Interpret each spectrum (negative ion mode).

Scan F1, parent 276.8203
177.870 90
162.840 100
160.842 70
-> Likely inorganic or metal-containing ion. Eluted at 0.4 min.

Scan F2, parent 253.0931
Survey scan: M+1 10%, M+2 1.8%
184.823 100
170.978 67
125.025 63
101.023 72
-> Likely formula C9H18O8 ([M-H]-, ion C9H17O8-). Much of the strong signal is not assigned to this ion. Eluted at 0.4 min.

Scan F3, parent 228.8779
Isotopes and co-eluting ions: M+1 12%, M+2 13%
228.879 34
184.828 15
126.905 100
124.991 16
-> Likely inorganic or metal-containing ion. Eluted at 0.5 min.

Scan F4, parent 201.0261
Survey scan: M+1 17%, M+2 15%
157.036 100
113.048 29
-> Tentative composition C5H5N4O5-. This scan alone may not settle the call. Eluted at 0.5 min.
Annotated peaks: 157.036: C4H5N4O3- (CO2 lost)

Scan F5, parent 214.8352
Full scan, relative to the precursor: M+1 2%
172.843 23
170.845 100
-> [M-H]- of C2H2Br2O2, probably Dibromoacetic acid, O=C(O)C(Br)Br. Class: Carboxylic acids and derivatives. Eluted at 0.5 min.
Candidates for C2H2Br2O2 [M-H]-, with the chance of each: Dibromoacetic acid, O=C(O)C(Br)Br, p=81% | other, p=19%
Annotated peaks: 170.845: CHBr2- (CO2 lost)

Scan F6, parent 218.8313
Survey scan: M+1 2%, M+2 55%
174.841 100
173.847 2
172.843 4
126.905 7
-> Likely inorganic or metal-containing ion. Eluted at 0.5 min.

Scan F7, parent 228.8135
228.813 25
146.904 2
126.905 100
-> Likely inorganic or metal-containing ion. This scan alone may not settle the call. Eluted at 0.5 min.

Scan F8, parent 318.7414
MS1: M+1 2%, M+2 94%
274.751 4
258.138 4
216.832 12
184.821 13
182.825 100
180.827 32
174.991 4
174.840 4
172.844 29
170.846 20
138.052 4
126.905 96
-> Likely inorganic or metal-containing ion. Eluted at 0.5 min.

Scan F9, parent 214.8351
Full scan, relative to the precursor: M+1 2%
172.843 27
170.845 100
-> [M-H]- of C2H2Br2O2, probably Dibromoacetic acid, O=C(O)C(Br)Br. Class: Carboxylic acids and derivatives. Eluted at 0.5 min.
Candidates for C2H2Br2O2 [M-H]-, with the chance of each: Dibromoacetic acid, O=C(O)C(Br)Br, p=81% | other, p=19%
Annotated peaks: 170.845: CHBr2- (CO2 lost)

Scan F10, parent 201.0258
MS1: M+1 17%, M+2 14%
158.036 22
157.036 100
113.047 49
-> Tentative composition C5H5N4O5-. This scan alone may not settle the call. Eluted at 0.5 min.
Annotated peaks: 157.036: C4H5N4O3- (CO2 lost)

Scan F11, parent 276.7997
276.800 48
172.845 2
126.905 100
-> Likely inorganic or metal-containing ion. This scan alone may not settle the call. Eluted at 0.5 min.

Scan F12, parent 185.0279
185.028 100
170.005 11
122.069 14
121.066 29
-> Tentatively 4-ethylphenylsulfonic acid, CCc1ccc(S(=O)(=O)O)cc1 (C8H10O3S, [M-H]-). The spectrum may be mixed. Eluted at 0.5 min.
Candidates for C8H10O3S [M-H]-, with the chance of each: 4-ethylphenylsulfonic acid, CCc1ccc(S(=O)(=O)O)cc1, p=56% | 3-ethylbenzenesulfonic acid, CCc1cccc(S(=O)(=O)O)c1, p=4% | other, p=40%
Annotated peaks: 185.028: C8H9O3S- precursor | 170.005: C7H6O3S-• | 121.066: C8H9O- (O2S lost)

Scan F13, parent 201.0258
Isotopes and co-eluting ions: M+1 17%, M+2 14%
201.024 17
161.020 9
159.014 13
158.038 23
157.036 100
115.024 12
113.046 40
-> Tentative composition C5H5N4O5-. This scan alone may not settle the call. Eluted at 0.6 min.
Annotated peaks: 201.024: C5H5N4O5- precursor | 161.020: C4H5N2O5- (CN2 lost) | 157.036: C4H5N4O3- (CO2 lost)

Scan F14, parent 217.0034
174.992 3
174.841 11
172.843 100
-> Likely inorganic or metal-containing ion. The spectrum may be mixed. Eluted at 0.6 min.

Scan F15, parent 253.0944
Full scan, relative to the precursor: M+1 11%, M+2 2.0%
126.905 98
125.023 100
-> Tentative composition C9H17O8-. Another ion of the same compound would help confirm this. Eluted at 0.6 min.

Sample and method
Source: Asparagopsis taxiformis
MS platform: Bruker timsTOF
Study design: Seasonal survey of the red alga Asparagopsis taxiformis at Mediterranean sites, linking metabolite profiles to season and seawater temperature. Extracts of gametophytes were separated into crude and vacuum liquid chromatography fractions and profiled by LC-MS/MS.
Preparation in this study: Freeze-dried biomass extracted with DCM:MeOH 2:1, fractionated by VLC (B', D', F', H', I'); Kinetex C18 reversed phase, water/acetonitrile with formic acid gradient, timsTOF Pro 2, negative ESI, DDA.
Sample metadata: material: gametophyte thalli; time: Fall; sampling year: 2021
Data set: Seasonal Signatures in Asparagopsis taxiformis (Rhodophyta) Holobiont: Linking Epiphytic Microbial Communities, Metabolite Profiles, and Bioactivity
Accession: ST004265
